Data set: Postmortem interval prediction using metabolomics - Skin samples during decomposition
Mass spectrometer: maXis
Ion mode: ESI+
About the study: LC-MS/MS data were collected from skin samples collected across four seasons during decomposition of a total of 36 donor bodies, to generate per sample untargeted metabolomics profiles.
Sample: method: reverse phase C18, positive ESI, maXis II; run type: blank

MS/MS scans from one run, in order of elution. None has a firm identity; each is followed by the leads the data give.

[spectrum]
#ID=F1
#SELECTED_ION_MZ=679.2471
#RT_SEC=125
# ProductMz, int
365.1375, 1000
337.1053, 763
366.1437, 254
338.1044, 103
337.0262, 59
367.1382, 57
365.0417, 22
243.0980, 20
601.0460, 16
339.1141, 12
Ion formula probably C35H35N8O5S+. A better scan would help confirm this. (p = 0.63).
Chance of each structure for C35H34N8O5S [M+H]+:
  [C-]#[N+]C(=Cc1cc2c(s1)-c1ccc(N(C)CCOC(=O)NCc3ccc(COc4nc(N)nc5nc[nH]c45)cc3)cc1C2(C)C)C(=O)OC, p=21%
  COC(=O)C(C#N)=Cc1cc2c(s1)-c1ccc(N(C)CCOC(=O)NCc3ccc(COc4nc(N)nc5nc[nH]c45)cc3)cc1C2(C)C, p=6%
  other, p=73%

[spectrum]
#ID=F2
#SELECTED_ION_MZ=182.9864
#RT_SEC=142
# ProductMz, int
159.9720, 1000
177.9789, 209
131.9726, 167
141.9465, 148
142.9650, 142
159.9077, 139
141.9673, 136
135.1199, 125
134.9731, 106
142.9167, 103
Likely inorganic or metal-containing ion. A better scan would help confirm this. (p = 0.69)

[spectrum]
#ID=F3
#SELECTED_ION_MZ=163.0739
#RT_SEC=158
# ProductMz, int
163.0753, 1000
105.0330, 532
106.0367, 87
The ion is C10H11O2+. A better scan would help confirm this. (p = 0.97).
Annotated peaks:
  163.0753: C10H11O2+ (precursor)
  105.0330: C7H5O+
Chance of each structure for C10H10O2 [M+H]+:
  Benzoylacetone, CC(=O)CC(=O)c1ccccc1, p=26%
  Allyl benzoate, C=CCOC(=O)c1ccccc1, p=13%
  cyclopropyl benzoate, O=C(OC1CC1)c1ccccc1, p=3%
  other, p=58%

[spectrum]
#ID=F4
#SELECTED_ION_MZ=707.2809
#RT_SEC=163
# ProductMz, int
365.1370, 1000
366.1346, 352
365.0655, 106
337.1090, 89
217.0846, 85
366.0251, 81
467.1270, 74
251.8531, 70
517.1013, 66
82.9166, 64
[2M+Na]+ of C20H22O5; a weak lead is Di(propylene glycol) dibenzoate, CC(COCC(C)OC(=O)c1ccccc1)OC(=O)c1ccccc1 or something close to it. Another ion of the same compound would help confirm this. (p = 0.52).
Annotated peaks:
  467.1270: C23H24NaO9+

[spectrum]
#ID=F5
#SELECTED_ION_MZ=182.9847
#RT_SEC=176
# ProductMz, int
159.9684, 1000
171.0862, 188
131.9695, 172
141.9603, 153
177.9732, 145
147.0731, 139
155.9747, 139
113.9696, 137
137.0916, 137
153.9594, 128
Likely inorganic or metal-containing ion. A better scan would help confirm this. (p = 0.76)

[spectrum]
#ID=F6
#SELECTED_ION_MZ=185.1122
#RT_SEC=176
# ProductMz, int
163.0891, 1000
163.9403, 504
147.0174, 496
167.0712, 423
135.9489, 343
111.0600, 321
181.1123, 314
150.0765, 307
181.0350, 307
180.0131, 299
Ion formula probably C8H18NaO3+. Another ion of the same compound would help confirm this. Some main peaks are unassigned, so the spectrum may be mixed.

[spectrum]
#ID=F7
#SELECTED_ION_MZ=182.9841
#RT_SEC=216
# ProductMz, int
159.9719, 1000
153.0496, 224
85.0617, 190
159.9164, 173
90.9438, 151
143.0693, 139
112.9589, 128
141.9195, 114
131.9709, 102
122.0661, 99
Likely inorganic or metal-containing ion. A better scan would help confirm this. (p = 0.76)

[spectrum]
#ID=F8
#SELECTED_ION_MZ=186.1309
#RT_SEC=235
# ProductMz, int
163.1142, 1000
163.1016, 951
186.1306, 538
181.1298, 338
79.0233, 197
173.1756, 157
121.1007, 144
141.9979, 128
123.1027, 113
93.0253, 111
No formula scored well. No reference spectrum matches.

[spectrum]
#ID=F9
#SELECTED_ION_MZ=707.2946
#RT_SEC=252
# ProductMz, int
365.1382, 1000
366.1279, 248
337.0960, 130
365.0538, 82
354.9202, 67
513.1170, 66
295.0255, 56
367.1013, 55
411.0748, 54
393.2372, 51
No formula scored well. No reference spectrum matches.

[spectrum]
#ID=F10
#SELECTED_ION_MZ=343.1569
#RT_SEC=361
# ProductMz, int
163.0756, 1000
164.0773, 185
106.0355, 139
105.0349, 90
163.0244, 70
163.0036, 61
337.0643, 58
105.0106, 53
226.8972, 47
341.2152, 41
[M+H]+ of C20H22O5; a weak lead is Di(propylene glycol) dibenzoate, CC(COCC(C)OC(=O)c1ccccc1)OC(=O)c1ccccc1 or something close to it. A better scan would help confirm this. (p = 0.68).
Annotated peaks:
  163.0756: C10H11O2+
  105.0349: C7H5O+
Chance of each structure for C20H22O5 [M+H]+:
  Di(propylene glycol) dibenzoate, CC(COCC(C)OC(=O)c1ccccc1)OC(=O)c1ccccc1, p=44%
  2-(2-benzoyloxypropoxy)propyl benzoate, CC(COC(=O)c1ccccc1)OCC(C)OC(=O)c1ccccc1, p=4%
  other, p=52%

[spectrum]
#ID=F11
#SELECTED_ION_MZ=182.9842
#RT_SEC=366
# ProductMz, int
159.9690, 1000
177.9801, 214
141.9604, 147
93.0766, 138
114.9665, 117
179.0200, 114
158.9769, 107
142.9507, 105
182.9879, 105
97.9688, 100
Likely inorganic or metal-containing ion. (p = 0.80)

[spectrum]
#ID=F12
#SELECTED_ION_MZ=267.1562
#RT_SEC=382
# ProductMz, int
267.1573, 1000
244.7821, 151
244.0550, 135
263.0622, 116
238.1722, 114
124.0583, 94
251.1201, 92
Ion formula probably C15H23O4+. A better scan would help confirm this.

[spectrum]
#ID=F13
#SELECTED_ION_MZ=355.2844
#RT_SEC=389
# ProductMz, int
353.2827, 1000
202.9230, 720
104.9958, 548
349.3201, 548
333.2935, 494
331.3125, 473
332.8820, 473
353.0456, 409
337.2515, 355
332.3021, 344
Ion formula probably C21H39O4+. A better scan would help confirm this.

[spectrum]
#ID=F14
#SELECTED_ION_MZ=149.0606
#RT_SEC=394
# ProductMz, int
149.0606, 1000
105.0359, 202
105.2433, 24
The ion is C9H9O2+. A better scan would help confirm this.

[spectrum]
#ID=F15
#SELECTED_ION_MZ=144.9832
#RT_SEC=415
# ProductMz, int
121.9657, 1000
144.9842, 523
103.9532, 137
Likely inorganic or metal-containing ion. A better scan would help confirm this. (p = 0.69)

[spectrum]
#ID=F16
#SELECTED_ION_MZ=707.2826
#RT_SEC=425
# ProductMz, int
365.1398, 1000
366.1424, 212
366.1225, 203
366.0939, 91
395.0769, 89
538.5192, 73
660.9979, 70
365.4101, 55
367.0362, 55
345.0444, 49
Ion formula probably C40H44NaO10+. Another ion of the same compound would help confirm this. (p = 0.59)

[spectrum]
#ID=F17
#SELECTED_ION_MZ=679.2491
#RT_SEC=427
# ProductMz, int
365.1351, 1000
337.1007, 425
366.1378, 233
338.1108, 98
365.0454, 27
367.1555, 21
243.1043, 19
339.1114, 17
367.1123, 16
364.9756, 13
Formula candidates: C40H39O10+ (88% of fragment height). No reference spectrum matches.

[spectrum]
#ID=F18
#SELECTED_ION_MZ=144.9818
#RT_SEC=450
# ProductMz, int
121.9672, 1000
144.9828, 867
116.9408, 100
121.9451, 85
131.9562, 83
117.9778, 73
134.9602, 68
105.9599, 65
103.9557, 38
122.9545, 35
Ion formula probably C5H2N2NaS+. A better scan would help confirm this. Some main peaks are unassigned, so the spectrum may be mixed.

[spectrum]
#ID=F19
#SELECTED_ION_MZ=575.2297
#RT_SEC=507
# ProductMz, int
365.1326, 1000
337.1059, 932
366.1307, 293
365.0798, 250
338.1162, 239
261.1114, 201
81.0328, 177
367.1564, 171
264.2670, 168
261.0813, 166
Ion formula probably C31H36NaO9+. A better scan would help confirm this. (p = 0.69).
Annotated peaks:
  367.1564: C22H23O5+
  365.1326: C20H22NaO5+

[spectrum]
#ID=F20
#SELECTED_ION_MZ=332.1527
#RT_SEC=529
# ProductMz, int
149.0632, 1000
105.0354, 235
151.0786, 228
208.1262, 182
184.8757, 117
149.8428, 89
Formula candidates: C15H26NO5S+ (79% of fragment height). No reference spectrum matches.

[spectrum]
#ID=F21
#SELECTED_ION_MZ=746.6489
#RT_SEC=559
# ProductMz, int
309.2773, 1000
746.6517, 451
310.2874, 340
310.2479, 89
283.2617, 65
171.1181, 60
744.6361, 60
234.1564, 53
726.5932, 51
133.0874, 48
Formula candidates: C43H88NO8+ (66% of fragment height). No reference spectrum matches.

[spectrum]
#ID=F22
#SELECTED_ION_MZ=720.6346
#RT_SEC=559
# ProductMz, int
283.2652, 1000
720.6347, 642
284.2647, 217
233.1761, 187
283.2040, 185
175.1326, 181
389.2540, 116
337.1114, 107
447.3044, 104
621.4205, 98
No formula scored well. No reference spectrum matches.

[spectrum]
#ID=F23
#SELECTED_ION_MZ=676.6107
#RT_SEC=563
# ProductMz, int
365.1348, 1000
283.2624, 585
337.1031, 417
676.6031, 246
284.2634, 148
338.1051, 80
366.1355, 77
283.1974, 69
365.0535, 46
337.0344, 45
Ion formula probably C39H82NO7+.

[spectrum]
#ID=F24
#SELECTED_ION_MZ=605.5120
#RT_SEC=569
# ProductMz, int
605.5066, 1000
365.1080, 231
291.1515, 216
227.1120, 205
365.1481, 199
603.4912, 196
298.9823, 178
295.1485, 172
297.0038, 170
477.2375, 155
Ion formula probably C36H70NaO5+. Another ion of the same compound would help confirm this. Some main peaks are unassigned, so the spectrum may be mixed.

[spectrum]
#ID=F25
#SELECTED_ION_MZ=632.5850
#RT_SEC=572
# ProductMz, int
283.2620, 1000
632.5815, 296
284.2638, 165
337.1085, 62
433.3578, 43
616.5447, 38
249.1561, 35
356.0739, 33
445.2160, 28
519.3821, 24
Ion C37H78NO6+, likely [M+NH4]+ of C37H74O6; structure open. (p = 0.72).
Annotated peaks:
  632.5815: C37H78NO6+ (precursor)
  283.2620: C18H35O2+
Chance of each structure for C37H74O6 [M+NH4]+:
  CCCCCCCCCCCCCCCC(=O)OCCOCCOCCOCCOCCCCCCCCCCCCC, p=30%
  CCCCCCCCCCCCCCCCCCCCCCCCCCCCC(=O)OCCOCCOCCOCCO (in silico), p=7%
  other, p=63%

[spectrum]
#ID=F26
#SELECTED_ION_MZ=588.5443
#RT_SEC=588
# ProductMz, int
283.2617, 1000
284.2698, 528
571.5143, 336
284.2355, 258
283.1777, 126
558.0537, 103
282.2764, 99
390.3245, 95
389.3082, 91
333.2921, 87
Formula candidates: C37H70N3O2+ (68% of fragment height). Under C37H70N3O2+: fragments: 571.5143 C37H67N2O2+, 333.2921 C21H37N2O+, 284.2698 C16H34N3O+, 283.2617 C18H35O2+, 282.2764 C18H36NO+. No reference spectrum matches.

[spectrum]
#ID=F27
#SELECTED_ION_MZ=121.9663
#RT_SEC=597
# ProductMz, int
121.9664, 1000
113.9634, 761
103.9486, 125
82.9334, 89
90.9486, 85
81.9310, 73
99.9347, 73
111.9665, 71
Likely inorganic or metal-containing ion. A better scan would help confirm this. (p = 0.77)

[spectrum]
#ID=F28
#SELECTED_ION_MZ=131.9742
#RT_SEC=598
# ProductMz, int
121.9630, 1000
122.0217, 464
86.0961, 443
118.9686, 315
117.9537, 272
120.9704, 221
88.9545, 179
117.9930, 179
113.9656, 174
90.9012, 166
Likely inorganic or metal-containing ion. A better scan would help confirm this. (p = 0.74)

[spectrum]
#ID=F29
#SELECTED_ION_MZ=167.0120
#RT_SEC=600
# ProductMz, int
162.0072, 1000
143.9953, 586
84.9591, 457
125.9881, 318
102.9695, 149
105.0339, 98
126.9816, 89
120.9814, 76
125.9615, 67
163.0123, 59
Probably not a sample metabolite as such: calcium adduct ion, CaC5H7N2O2+. (p = 0.86)
